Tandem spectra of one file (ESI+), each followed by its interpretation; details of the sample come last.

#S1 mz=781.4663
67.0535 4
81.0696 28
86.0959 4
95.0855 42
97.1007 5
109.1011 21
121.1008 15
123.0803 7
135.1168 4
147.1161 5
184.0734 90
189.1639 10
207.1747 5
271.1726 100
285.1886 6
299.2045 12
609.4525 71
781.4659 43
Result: By mass alone: 121.1008 C9H13+, 109.1011 C8H13+, 97.1007 C7H13+, 95.0855 C7H11+, 81.0696 C6H9+. No formula scored well. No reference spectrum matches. tR 15.6 min.

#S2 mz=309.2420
81.0693 8 C6H9+
93.0699 9 C7H9+
95.0853 10 C7H11+
109.0646 21 C7H9O+
121.1011 3 C9H13+
165.1266 8 C11H17O+
307.2270 26
309.2419 100 C19H33O3+ precursor
Result: The ion is C19H33O3+. tR 15.8 min.

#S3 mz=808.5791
81.0704 3
86.0963 19 C5H12N+
109.1019 4 C8H13+
146.9818 100 C2H5NaO4P+
603.5334 8
633.4536 17
806.4680 20
808.5809 82 C44H84NNaO8P+ precursor
Result: Likely the lipid PC 36:2 (C44H84NO8P, [M+Na]+). This scan alone may not settle the call. tR 15.9 min.

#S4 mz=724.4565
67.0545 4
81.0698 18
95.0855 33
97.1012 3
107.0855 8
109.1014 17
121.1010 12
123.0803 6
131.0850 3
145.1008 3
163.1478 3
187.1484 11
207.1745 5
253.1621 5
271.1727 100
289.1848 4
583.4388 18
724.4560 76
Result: Precursor loses C2H8NO4P to 583.4388. By mass alone: 121.1010 C9H13+, 109.1014 C8H13+, 107.0855 C8H11+, 95.0855 C7H11+, 81.0698 C6H9+. No formula scored well. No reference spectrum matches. tR 15.6 min.

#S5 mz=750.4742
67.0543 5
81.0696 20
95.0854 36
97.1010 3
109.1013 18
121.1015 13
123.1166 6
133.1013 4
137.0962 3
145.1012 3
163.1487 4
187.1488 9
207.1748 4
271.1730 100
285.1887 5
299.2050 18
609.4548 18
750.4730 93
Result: Precursor loses C2H8NO4P to 609.4548. By mass alone: 123.1166 C9H15+, 121.1015 C9H13+, 109.1013 C8H13+, 95.0854 C7H11+, 81.0696 C6H9+, 67.0543 C5H7+. No formula scored well. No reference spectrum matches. tR 15.7 min.

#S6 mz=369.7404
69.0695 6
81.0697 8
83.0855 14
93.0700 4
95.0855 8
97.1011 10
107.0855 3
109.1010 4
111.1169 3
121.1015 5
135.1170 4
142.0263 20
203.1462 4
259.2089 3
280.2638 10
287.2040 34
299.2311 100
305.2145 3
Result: By mass alone: 121.1015 C9H13+, 97.1011 C7H13+, 95.0855 C7H11+, 83.0855 C6H11+, 81.0697 C6H9+, 69.0695 C5H9+. No formula scored well. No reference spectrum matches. tR 15.6 min.

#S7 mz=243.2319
71.0850 10 C5H11+
81.0695 7 C6H9+
85.1011 17 C6H13+
89.0596 25
95.0850 9 C7H11+
97.1011 8 C7H13+
103.0751 25 C5H11O2+
109.1013 4 C8H13+
117.0910 10 C6H13O2+
135.1165 5
145.1223 3 C8H17O2+
159.1377 5 C9H19O2+
243.2319 100 C15H31O2+ precursor
Result: Likely Pentadecanoic acid, CCCCCCCCCCCCCCC(=O)O or a close isomer (C15H30O2, [M+H]+). Likely class: Fatty Acyls. tR 16.0 min.
Candidates for C15H30O2 [M+H]+, with the chance of each: Pentadecanoic acid, CCCCCCCCCCCCCCC(=O)O, p=0.38; Methyl tetradecanoate, CCCCCCCCCCCCCC(=O)OC, p=0.07; not listed, p=0.55

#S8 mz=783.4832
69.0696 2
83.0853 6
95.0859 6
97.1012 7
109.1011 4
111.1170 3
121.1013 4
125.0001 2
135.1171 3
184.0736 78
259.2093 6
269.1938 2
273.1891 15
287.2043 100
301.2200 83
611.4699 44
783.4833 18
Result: By mass alone: 97.1012 C7H13+, 95.0859 C7H11+, 83.0853 C6H11+. No formula scored well. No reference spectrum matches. tR 15.9 min.

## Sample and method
Organism: Vibrio
Instrument: impact II
Study design: Bacteria isolated from Scleractinia corals were cultured on agar or in broth and extracted, either wet or lyophilized. Extracts were tested for activity against pathogenic Vibrio, relevant to Stony Coral Tissue Loss Disease. Media, solvent and LC-MS blanks are included.
Preparation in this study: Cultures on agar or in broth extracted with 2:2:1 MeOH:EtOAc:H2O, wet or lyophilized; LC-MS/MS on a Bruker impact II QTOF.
This injection: strain: Ps1-H3; extract: Lyophilized; medium: agar
Study: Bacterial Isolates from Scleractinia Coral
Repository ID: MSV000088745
